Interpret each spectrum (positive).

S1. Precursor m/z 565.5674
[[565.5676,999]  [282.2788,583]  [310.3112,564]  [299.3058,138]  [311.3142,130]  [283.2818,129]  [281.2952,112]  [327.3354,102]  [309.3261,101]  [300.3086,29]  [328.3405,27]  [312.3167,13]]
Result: [M+H]+ of C36H72N2O2; probably N-[2-(hexadecanoylamino)ethyl]octadecanamide, CCCCCCCCCCCCCCCCCC(=O)NCCNC(=O)CCCCCCCCCCCCCCC or a near isomer. It comes off at 542 s.
Peak formulas, by exact mass: 281.2952 C18H37N2+; 282.2788 C18H36NO+; 299.3058 C18H39N2O+; 309.3261 C20H41N2+; 327.3354 C20H43N2O+; 565.5676 precursor
Chance of each structure for C36H72N2O2 [M+H]+: N-[2-(hexadecanoylamino)ethyl]octadecanamide, CCCCCCCCCCCCCCCCCC(=O)NCCNC(=O)CCCCCCCCCCCCCCC, p=73%; something else, p=27%

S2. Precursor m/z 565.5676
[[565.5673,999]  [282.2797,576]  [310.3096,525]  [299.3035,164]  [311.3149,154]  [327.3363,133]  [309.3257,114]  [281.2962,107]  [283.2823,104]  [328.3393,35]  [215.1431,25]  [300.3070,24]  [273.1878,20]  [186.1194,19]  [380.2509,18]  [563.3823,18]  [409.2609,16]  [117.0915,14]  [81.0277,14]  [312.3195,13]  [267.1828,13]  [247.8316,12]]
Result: The ion is C36H73N2O2+. A better scan would help confirm this. It comes off at 538 s.

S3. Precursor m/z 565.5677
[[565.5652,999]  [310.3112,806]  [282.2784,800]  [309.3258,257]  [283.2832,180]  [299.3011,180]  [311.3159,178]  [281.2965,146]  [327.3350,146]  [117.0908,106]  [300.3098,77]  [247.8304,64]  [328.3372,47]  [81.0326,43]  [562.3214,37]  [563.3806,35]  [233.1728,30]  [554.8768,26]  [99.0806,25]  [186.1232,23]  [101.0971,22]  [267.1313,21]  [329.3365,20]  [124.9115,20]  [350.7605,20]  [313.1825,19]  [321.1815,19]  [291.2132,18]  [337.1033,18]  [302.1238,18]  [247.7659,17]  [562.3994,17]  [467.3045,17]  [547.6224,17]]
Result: The ion is C36H73N2O2+. A better scan would help confirm this. It comes off at 536 s.

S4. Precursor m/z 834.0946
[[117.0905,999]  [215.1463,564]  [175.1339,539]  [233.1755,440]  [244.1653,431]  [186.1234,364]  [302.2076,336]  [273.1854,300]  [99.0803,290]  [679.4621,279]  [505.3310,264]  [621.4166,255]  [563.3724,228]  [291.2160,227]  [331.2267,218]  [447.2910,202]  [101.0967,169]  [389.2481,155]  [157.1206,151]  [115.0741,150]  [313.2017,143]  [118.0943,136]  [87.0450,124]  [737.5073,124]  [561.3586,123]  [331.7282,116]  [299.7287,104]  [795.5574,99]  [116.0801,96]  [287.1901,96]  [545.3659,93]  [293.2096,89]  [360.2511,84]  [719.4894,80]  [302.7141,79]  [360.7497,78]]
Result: Low-mass fragments fit 99.0803 C6H11O+. It comes off at 536 s.

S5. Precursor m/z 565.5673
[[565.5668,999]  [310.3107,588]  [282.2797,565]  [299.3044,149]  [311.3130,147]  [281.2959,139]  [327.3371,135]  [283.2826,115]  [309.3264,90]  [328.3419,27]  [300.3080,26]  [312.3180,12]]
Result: The ion is C36H73N2O2+. A better scan would help confirm this. It comes off at 542 s.

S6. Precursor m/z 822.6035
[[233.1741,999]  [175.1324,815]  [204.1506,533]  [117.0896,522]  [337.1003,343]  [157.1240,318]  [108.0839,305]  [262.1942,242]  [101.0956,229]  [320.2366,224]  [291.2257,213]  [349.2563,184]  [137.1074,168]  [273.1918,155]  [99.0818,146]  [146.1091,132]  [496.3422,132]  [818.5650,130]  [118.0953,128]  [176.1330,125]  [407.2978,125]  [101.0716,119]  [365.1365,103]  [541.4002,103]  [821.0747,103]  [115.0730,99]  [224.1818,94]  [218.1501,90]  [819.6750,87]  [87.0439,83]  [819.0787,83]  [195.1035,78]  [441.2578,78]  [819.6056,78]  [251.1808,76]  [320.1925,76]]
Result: Low-mass fragments fit 137.1074 C8H13N2+, 87.0439 C4H7O2+. It comes off at 536 s.

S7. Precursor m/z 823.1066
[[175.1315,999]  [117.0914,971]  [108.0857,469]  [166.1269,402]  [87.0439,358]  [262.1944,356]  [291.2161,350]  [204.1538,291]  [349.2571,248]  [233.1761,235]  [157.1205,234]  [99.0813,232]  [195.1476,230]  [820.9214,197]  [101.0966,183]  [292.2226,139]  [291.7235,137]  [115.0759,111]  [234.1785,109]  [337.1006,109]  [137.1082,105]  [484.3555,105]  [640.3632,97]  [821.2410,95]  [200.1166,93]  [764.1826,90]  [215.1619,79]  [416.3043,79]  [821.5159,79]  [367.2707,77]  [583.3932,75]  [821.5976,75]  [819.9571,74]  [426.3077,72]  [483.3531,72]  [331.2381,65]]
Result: Low-mass fragments fit 117.0914 C6H13O2+, 87.0439 C4H7O2+. It comes off at 539 s.

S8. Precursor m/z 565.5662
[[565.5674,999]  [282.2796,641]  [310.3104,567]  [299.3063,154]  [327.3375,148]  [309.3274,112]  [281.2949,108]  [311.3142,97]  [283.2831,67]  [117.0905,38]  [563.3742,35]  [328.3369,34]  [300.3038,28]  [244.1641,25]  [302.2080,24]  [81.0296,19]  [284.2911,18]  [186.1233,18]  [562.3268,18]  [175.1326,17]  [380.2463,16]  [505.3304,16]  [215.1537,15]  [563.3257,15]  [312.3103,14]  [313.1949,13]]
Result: [M+H]+ of C36H72N2O2; probably N-[2-(hexadecanoylamino)ethyl]octadecanamide, CCCCCCCCCCCCCCCCCC(=O)NCCNC(=O)CCCCCCCCCCCCCCC or a near isomer. Likely class: Fatty Acyls. A better scan would help confirm this. It comes off at 537 s.
Peak formulas, by exact mass: 117.0905 C6H13O2+; 281.2949 C18H37N2+; 282.2796 C18H36NO+; 310.3104 C20H40NO+; 327.3375 C20H43N2O+; 565.5674 precursor
Chance of each structure for C36H72N2O2 [M+H]+: N-[2-(hexadecanoylamino)ethyl]octadecanamide, CCCCCCCCCCCCCCCCCC(=O)NCCNC(=O)CCCCCCCCCCCCCCC, p=71%; something else, p=29%

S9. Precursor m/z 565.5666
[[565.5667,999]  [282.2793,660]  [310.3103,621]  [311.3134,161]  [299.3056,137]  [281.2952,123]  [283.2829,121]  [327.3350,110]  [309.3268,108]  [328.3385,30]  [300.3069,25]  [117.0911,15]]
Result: [M+H]+ of C36H72N2O2; probably N-[2-(hexadecanoylamino)ethyl]octadecanamide, CCCCCCCCCCCCCCCCCC(=O)NCCNC(=O)CCCCCCCCCCCCCCC or a near isomer. Likely class: Fatty Acyls. It comes off at 540 s.
Peak formulas, by exact mass: 281.2952 C18H37N2+; 282.2793 C18H36NO+; 299.3056 C18H39N2O+; 309.3268 C20H41N2+; 310.3103 C20H40NO+; 327.3350 C20H43N2O+; 565.5667 precursor
Chance of each structure for C36H72N2O2 [M+H]+: N-[2-(hexadecanoylamino)ethyl]octadecanamide, CCCCCCCCCCCCCCCCCC(=O)NCCNC(=O)CCCCCCCCCCCCCCC, p=73%; something else, p=27%

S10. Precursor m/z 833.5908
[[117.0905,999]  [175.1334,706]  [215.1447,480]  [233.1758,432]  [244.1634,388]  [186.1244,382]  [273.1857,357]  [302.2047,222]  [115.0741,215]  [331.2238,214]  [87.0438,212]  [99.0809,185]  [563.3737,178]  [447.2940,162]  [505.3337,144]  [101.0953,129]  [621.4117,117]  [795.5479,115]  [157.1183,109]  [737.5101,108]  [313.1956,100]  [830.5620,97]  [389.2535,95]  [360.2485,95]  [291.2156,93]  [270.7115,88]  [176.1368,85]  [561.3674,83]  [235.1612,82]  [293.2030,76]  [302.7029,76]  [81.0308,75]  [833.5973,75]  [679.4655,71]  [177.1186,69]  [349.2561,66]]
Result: Low-mass fragments fit 117.0905 C6H13O2+, 99.0809 C6H11O+, 87.0438 C4H7O2+. It comes off at 536 s.

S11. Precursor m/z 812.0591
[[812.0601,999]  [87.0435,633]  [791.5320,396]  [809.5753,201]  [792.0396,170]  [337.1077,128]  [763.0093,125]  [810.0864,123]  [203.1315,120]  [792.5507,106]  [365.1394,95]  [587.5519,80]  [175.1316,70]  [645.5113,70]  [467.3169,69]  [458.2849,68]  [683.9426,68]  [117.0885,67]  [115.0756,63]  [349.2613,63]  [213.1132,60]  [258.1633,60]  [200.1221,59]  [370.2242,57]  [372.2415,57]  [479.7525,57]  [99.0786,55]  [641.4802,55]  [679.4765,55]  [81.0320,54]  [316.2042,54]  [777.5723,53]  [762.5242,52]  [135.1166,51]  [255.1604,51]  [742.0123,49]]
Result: Low-mass fragments fit 135.1166 C10H15+, 115.0756 C6H11O2+, 87.0435 C4H7O2+. It comes off at 542 s.

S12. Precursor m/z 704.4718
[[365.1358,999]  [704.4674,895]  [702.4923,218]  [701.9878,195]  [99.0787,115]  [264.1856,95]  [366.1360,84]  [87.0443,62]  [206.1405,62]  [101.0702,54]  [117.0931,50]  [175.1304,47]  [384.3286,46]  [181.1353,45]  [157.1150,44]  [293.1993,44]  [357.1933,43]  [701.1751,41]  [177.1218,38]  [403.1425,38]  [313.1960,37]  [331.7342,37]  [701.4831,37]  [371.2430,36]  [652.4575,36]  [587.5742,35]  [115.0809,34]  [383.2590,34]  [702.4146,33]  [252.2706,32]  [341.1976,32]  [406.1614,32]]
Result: Low-mass fragments fit 101.0702 C4H9N2O+, 87.0443 C4H7O2+. It comes off at 539 s.

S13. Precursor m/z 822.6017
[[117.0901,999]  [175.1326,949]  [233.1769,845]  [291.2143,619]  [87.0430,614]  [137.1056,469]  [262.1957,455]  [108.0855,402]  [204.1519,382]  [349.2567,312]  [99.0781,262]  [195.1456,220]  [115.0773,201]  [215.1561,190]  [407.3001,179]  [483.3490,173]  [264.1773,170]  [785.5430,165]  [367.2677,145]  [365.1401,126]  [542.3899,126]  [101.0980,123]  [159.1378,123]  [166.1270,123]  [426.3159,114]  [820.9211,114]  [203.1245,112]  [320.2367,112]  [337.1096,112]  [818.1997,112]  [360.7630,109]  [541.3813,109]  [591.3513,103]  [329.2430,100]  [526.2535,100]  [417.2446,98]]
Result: Low-mass fragments fit 159.1378 C9H19O2+, 87.0430 C4H7O2+. It comes off at 540 s.

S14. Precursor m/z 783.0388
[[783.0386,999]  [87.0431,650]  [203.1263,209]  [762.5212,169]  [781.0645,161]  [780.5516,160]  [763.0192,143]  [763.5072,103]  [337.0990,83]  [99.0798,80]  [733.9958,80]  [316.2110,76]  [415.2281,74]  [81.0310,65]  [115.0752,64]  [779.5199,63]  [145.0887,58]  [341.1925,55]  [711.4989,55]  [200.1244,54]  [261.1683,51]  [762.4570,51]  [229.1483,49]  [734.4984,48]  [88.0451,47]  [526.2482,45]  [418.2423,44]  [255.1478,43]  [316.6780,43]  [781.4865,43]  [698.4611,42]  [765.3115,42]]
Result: Low-mass fragments fit 115.0752 C6H11O2+, 87.0431 C4H7O2+. It comes off at 534 s.

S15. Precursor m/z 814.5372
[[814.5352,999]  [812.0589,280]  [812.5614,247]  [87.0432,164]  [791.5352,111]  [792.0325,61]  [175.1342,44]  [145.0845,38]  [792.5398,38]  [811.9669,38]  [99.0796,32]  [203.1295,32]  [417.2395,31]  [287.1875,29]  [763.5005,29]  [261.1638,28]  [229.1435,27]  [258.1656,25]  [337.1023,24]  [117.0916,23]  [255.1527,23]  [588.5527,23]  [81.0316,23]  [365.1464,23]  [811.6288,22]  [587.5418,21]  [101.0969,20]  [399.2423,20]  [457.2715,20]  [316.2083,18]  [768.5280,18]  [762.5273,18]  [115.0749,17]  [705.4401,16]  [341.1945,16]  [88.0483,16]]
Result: Low-mass fragments fit 115.0749 C6H11O2+, 87.0432 C4H7O2+. It comes off at 543 s.

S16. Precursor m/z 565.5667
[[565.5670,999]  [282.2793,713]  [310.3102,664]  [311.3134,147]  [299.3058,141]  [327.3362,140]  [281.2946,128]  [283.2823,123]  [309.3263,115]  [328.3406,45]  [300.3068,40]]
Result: [M+H]+ of C36H72N2O2; probably N-[2-(hexadecanoylamino)ethyl]octadecanamide, CCCCCCCCCCCCCCCCCC(=O)NCCNC(=O)CCCCCCCCCCCCCCC or a near isomer. Likely class: Fatty Acyls. It comes off at 541 s.
Peak formulas, by exact mass: 281.2946 C18H37N2+; 282.2793 C18H36NO+; 299.3058 C18H39N2O+; 309.3263 C20H41N2+; 310.3102 C20H40NO+; 327.3362 C20H43N2O+; 565.5670 precursor
Chance of each structure for C36H72N2O2 [M+H]+: N-[2-(hexadecanoylamino)ethyl]octadecanamide, CCCCCCCCCCCCCCCCCC(=O)NCCNC(=O)CCCCCCCCCCCCCCC, p=73%; something else, p=27%

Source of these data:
Organism or sample type: Homo sapiens
MS platform: maXis
Sample metadata: material: feces
Dataset: Danone fermentation study
